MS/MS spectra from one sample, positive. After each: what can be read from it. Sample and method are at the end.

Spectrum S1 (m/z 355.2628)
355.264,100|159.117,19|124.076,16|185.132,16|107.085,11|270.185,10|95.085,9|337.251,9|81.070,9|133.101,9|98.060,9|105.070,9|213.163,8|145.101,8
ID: Ion C24H35O2+, likely [M+H-2H2O]+ of C24H38O4; structure open. Likely class: Steroids and steroid derivatives. Eluted at 309 s.
Structure candidates for C24H38O4 [M+H-2H2O]+, most likely first: Apocholic acid, CC(CCC(=O)O)C1CCC2=C3CCC4CC(O)CCC4(C)C3CC(O)C21C 10%; 7alpha,12alpha-Dihydroxy-5beta-chol-3-en-24-oic Acid, CC(CCC(=O)O)C1CCC2C3C(O)CC4C=CCCC4(C)C3CC(O)C12C 7%; 7alpha-hydroxy-3-oxo-5beta-cholan-24-oate, CC(CCC(=O)O)C1CCC2C3C(O)CC4CC(=O)CCC4(C)C3CCC12C 5%; something else 78%
Peak assignments: 81.070 = C6H9+; 95.085 = C7H11+; 105.070 = C8H9+; 107.085 = C8H11+; 133.101 = C10H13+; 145.101 = C11H13+; 159.117 = C12H15+ (C12H20O2 lost); 185.132 = C14H17+ (C10H18O2 lost); 213.163 = C16H21+ (C8H14O2 lost); 355.264 = precursor

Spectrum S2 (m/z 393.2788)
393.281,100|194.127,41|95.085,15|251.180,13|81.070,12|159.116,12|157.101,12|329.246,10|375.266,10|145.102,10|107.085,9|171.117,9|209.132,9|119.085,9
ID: Ion formula probably C27H37O2+. Eluted at 309 s.
Peak assignments: 81.070 = C6H9+; 95.085 = C7H11+; 107.085 = C8H11+; 119.085 = C9H11+; 145.102 = C11H13+; 157.101 = C12H13+; 159.116 = C12H15+; 171.117 = C13H15+; 209.132 = C16H17+ (C11H20O2 lost); 251.180 = C19H23+ (C8H14O2 lost); 393.281 = precursor

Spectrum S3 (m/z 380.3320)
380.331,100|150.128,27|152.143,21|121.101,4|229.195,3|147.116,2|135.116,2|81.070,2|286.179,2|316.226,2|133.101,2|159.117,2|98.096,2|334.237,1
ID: Candidate ion formulas, none certain: C27H42N+ (score 0.51, explains 81%). If C27H42N+: fragment formulas: 229.195 C17H25+, 159.117 C12H15+, 152.143 C10H18N+, 150.128 C10H16N+, 147.116 C11H15+, 135.116 C10H15+, 133.101 C10H13+, 98.096 C6H12N+, 81.070 C6H9+. Eluted at 274 s.

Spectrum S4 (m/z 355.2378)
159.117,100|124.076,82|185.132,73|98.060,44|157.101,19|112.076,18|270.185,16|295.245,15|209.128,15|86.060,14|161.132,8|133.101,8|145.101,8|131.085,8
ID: Ion formula probably C22H31N2O2+. This scan alone may not settle the call. Eluted at 295 s.
Peak assignments: 86.060 = C4H8NO+; 98.060 = C5H8NO+; 112.076 = C6H10NO+; 124.076 = C7H10NO+; 131.085 = C10H11+; 133.101 = C10H13+; 145.101 = C11H13+; 157.101 = C12H13+ (C10H18N2O2 lost); 159.117 = C12H15+ (C10H16N2O2 lost); 161.132 = C12H17+ (C10H14N2O2 lost); 185.132 = C14H17+ (C8H14N2O2 lost); 209.128 = C11H17N2O2+ (C11H14 lost); 270.185 = C18H24NO+ (C4H7NO lost)

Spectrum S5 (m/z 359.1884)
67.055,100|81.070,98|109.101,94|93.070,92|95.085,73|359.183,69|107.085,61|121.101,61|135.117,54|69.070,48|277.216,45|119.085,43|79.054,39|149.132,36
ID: By mass alone: 149.132 C11H17+, 135.117 C10H15+, 119.085 C9H11+, 109.101 C8H13+, 107.085 C8H11+, 95.085 C7H11+, 93.070 C7H9+, 81.070 C6H9+, 79.054 C6H7+, 69.070 C5H9+, 67.055 C5H7+. Candidate ion formulas, none certain: C18H31O5S+ (score 0.45, explains 100%); C21H28ClN2O+ (score 0.21, explains 95%). Eluted at 307 s.

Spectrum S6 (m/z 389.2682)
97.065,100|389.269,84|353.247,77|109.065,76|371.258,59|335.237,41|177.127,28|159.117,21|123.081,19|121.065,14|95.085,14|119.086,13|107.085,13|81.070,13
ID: [M+H]+ of C24H36O4; a weak lead is 12beta-Hydroxy-3-oxochol-4-en-24-oic Acid, CC(CCC(=O)O)C1CCC2C3CCC4=CC(=O)CCC4(C)C3CC(O)C12C or something close to it. Eluted at 315 s.
Structure candidates for C24H36O4 [M+H]+, most likely first: 12beta-Hydroxy-3-oxochol-4-en-24-oic Acid, CC(CCC(=O)O)C1CCC2C3CCC4=CC(=O)CCC4(C)C3CC(O)C12C 34%; 7alpha-hydroxy-3-oxochol-4-en-24-oate, CC(CCC(=O)O)C1CCC2C3C(O)CC4=CC(=O)CCC4(C)C3CCC12C 9%; CC(CCC(=O)O)C1CCC2C3CCC4=CC(=O)CCC4(C)C3(O)CCC12C 6%; 6beta-Hydroxy-3-oxochol-4-en-24-oic Acid, CC(CCC(=O)O)C1CCC2C3CC(O)C4=CC(=O)CCC4(C)C3CCC12C 6%; something else 45%
Peak assignments: 81.070 = C6H9+; 95.085 = C7H11+; 97.065 = C6H9O+; 107.085 = C8H11+; 109.065 = C7H9O+; 119.086 = C9H11+; 121.065 = C8H9O+; 123.081 = C8H11O+; 159.117 = C12H15+; 177.127 = C12H17O+; 335.237 = C24H31O+ (3 H2O lost); 353.247 = C24H33O2+ (2 H2O lost); 371.258 = C24H35O3+ (H2O lost); 389.269 = precursor

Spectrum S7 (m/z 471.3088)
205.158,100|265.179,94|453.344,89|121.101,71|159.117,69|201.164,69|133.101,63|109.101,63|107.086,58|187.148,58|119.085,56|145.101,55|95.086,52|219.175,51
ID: By mass alone: 159.117 C12H15+, 145.101 C11H13+, 133.101 C10H13+, 119.085 C9H11+, 109.101 C8H13+, 107.086 C8H11+, 95.086 C7H11+. Eluted at 313 s.

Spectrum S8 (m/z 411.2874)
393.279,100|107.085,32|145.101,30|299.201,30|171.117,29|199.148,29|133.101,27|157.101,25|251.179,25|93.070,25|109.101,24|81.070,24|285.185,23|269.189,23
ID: Ion formula probably C27H39O3+. This scan alone may not settle the call. Eluted at 272 s.
Peak assignments: 81.070 = C6H9+; 93.070 = C7H9+; 107.085 = C8H11+; 109.101 = C8H13+; 133.101 = C10H13+; 145.101 = C11H13+; 157.101 = C12H13+; 171.117 = C13H15+; 199.148 = C15H19+; 251.179 = C19H23+ (C8H16O3 lost); 269.189 = C19H25O+ (C8H14O2 lost); 285.185 = C19H25O2+ (C8H14O lost); 299.201 = C20H27O2+ (C7H12O lost); 393.279 = C27H37O2+ (H2O lost)

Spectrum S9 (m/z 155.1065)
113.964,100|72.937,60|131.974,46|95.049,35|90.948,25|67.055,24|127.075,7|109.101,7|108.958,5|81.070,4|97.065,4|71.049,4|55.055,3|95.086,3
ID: Ion C9H15O2+, likely [M+H]+ of C9H14O2; structure open. Much of the strong signal is not assigned to this ion. Eluted at 312 s.

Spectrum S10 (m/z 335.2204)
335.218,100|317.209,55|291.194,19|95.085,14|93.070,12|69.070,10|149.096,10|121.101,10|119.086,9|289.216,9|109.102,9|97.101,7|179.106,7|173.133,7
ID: Precursor loses H2O to 317.209, CH2O2 to 289.216. By mass alone: 149.096 C10H13O+, 119.086 C9H11+, 109.102 C8H13+, 97.101 C7H13+, 95.085 C7H11+, 93.070 C7H9+, 69.070 C5H9+. Eluted at 291 s.

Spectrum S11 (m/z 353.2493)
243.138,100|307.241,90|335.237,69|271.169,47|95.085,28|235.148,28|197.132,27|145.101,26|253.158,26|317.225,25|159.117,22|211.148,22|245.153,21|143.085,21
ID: By mass alone: 159.117 C12H15+, 145.101 C11H13+, 143.085 C11H11+, 95.085 C7H11+. Eluted at 280 s.

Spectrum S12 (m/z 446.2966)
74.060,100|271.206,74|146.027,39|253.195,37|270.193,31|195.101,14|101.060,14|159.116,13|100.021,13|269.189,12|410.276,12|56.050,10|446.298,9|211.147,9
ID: Precursor loses 2 H2O to 410.276. By mass alone: 159.116 C12H15+, 101.060 C5H9O2+, 74.060 C3H8NO+, 56.050 C3H6N+. Eluted at 297 s.

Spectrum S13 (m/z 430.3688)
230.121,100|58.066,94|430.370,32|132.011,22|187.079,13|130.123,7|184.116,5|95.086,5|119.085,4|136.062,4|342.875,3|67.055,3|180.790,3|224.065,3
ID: By mass alone: 130.123 C7H16NO+, 95.086 C7H11+, 58.066 C3H8N+. Eluted at 313 s.

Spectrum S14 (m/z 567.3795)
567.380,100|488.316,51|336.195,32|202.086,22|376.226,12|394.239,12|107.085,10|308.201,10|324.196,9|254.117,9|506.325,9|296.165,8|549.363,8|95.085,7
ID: Ion formula probably C34H51N2O5+. Eluted at 318 s.
Peak assignments: 95.085 = C7H11+; 107.085 = C8H11+; 202.086 = C12H12NO2+; 254.117 = C16H16NO2+; 296.165 = C19H22NO2+; 308.201 = C21H26NO+; 324.196 = C21H26NO2+; 336.195 = C22H26NO2+; 376.226 = C25H30NO2+ (C9H21NO3 lost); 394.239 = C25H32NO3+ (C9H19NO2 lost); 488.316 = C32H42NO3+ (C2H9NO2 lost); 506.325 = C32H44NO4+ (C2H7NO lost); 567.380 = precursor

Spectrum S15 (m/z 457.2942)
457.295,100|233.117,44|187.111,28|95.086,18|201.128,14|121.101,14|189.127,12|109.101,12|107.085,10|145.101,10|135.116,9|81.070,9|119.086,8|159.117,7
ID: Ion C28H41O5+, likely [M+H]+ of C28H40O5; structure open. Eluted at 298 s.
Peak assignments: 81.070 = C6H9+; 95.086 = C7H11+; 107.085 = C8H11+; 109.101 = C8H13+; 119.086 = C9H11+; 135.116 = C10H15+; 145.101 = C11H13+; 159.117 = C12H15+; 187.111 = C13H15O+; 189.127 = C13H17O+; 201.128 = C14H17O+; 233.117 = C14H17O3+; 457.295 = precursor

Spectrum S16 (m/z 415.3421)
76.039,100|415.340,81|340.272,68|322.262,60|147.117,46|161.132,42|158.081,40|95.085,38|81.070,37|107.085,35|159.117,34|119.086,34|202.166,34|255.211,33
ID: By mass alone: 161.132 C12H17+, 159.117 C12H15+, 158.081 C7H12NO3+, 147.117 C11H15+, 119.086 C9H11+, 107.085 C8H11+, 95.085 C7H11+, 81.070 C6H9+, 76.039 C2H6NO2+. Eluted at 302 s.

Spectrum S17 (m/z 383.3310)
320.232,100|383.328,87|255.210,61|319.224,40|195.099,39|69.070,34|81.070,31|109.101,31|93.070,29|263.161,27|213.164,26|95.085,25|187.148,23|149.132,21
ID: By mass alone: 149.132 C11H17+, 109.101 C8H13+, 95.085 C7H11+, 93.070 C7H9+, 81.070 C6H9+, 69.070 C5H9+. Eluted at 292 s.

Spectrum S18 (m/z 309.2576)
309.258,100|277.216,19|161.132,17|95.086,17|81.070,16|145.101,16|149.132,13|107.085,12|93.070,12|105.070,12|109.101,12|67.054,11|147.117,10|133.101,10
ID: Composition C23H33+; not identified further. Another ion of the same compound would help confirm this. Eluted at 316 s.
Peak assignments: 67.054 = C5H7+; 81.070 = C6H9+; 93.070 = C7H9+; 95.086 = C7H11+; 105.070 = C8H9+; 107.085 = C8H11+; 109.101 = C8H13+; 133.101 = C10H13+ (C13H20 lost); 145.101 = C11H13+ (C12H20 lost); 147.117 = C11H15+ (C12H18 lost); 149.132 = C11H17+ (C12H16 lost); 161.132 = C12H17+ (C11H16 lost); 309.258 = precursor

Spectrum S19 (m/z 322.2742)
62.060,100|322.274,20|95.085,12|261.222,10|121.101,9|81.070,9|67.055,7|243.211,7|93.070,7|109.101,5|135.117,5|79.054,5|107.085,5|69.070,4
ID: Tentatively the lipid NAE 18:3 (C20H35NO2, [M+H]+). Eluted at 317 s.
Peak assignments: 62.060 = C2H8NO+; 67.055 = C5H7+; 79.054 = C6H7+; 81.070 = C6H9+; 93.070 = C7H9+; 95.085 = C7H11+; 107.085 = C8H11+; 109.101 = C8H13+; 135.117 = C10H15+ (C10H21NO2 lost); 243.211 = C18H27+ (C2H9NO2 lost); 261.222 = C18H29O+ (C2H7NO lost); 322.274 = precursor

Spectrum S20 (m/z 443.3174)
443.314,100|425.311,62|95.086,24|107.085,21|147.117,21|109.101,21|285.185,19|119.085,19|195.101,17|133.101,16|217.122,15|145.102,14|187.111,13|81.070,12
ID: By mass alone: 147.117 C11H15+, 145.102 C11H13+, 133.101 C10H13+, 119.085 C9H11+, 109.101 C8H13+, 95.086 C7H11+, 81.070 C6H9+. Eluted at 280 s.

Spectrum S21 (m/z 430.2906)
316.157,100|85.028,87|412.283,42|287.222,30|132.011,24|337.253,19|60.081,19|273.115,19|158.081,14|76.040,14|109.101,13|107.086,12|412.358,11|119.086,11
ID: By mass alone: 158.081 C7H12NO3+, 119.086 C9H11+, 109.101 C8H13+, 107.086 C8H11+, 85.028 C4H5O2+, 76.040 C2H6NO2+, 60.081 C3H10N+. Eluted at 300 s.

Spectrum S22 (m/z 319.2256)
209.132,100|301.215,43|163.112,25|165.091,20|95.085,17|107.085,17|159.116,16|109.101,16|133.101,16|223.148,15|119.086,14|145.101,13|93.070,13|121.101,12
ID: Ion formula probably C20H31O3+. This scan alone may not settle the call. Eluted at 299 s.
Peak assignments: 93.070 = C7H9+; 95.085 = C7H11+; 107.085 = C8H11+; 109.101 = C8H13+; 119.086 = C9H11+; 133.101 = C10H13+ (C10H18O3 lost); 145.101 = C11H13+ (C9H18O3 lost); 159.116 = C12H15+ (C8H16O3 lost); 163.112 = C11H15O+ (C9H16O2 lost); 165.091 = C10H13O2+ (C10H18O lost); 223.148 = C17H19+ (C3H12O3 lost); 301.215 = C20H29O2+ (H2O lost)

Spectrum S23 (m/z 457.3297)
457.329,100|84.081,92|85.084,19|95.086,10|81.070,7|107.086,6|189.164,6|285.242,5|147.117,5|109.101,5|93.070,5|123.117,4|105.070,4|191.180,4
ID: By mass alone: 147.117 C11H15+, 109.101 C8H13+, 107.086 C8H11+, 95.086 C7H11+, 84.081 C5H10N+, 81.070 C6H9+. Eluted at 318 s.

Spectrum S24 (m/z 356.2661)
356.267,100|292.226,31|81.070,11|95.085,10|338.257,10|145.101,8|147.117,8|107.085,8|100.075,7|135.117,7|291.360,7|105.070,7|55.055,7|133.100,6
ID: Composition C24H35O2+; not identified further. The selected precursor is its M+1 isotope peak. Eluted at 311 s.

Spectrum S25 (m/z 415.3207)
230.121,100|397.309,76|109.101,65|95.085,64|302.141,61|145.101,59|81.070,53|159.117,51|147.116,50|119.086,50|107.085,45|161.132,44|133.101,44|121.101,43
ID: Precursor loses H2O to 397.309. By mass alone: 161.132 C12H17+, 159.117 C12H15+, 147.116 C11H15+, 145.101 C11H13+, 133.101 C10H13+, 119.086 C9H11+, 109.101 C8H13+, 107.085 C8H11+, 95.085 C7H11+, 81.070 C6H9+. Eluted at 274 s.

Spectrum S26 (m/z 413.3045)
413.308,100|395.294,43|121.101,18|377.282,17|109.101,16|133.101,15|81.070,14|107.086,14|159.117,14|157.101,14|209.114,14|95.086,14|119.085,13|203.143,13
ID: Precursor loses H2O to 395.294. By mass alone: 159.117 C12H15+, 157.101 C12H13+, 133.101 C10H13+, 119.085 C9H11+, 109.101 C8H13+, 107.086 C8H11+, 95.086 C7H11+, 81.070 C6H9+. Eluted at 311 s.

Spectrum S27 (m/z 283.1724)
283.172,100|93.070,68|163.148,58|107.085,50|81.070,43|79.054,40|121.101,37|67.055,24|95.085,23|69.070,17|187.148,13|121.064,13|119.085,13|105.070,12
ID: Ion formula probably C16H27O2S+. Another ion of the same compound would help confirm this. Eluted at 295 s.
Peak assignments: 67.055 = C5H7+; 69.070 = C5H9+; 79.054 = C6H7+; 81.070 = C6H9+; 93.070 = C7H9+ (C9H18O2S lost); 95.085 = C7H11+ (C9H16O2S lost); 105.070 = C8H9+ (C8H18O2S lost); 107.085 = C8H11+ (C8H16O2S lost); 119.085 = C9H11+ (C7H16O2S lost); 121.064 = C8H9O+ (C8H18OS lost); 163.148 = C12H19+ (C4H8O2S lost); 187.148 = C14H19+ (C2H8O2S lost); 283.172 = precursor

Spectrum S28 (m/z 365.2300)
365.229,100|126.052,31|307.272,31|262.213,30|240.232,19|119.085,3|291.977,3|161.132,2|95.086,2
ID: By mass alone: 161.132 C12H17+, 119.085 C9H11+, 95.086 C7H11+. Eluted at 297 s.

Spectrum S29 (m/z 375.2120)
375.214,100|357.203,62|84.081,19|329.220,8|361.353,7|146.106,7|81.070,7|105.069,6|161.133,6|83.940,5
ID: By mass alone: 161.133 C12H17+, 105.069 C8H9+, 84.081 C5H10N+, 81.070 C6H9+. Eluted at 292 s.

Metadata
Source given for the study: environmental samples
Instrument: Q Exactive
Study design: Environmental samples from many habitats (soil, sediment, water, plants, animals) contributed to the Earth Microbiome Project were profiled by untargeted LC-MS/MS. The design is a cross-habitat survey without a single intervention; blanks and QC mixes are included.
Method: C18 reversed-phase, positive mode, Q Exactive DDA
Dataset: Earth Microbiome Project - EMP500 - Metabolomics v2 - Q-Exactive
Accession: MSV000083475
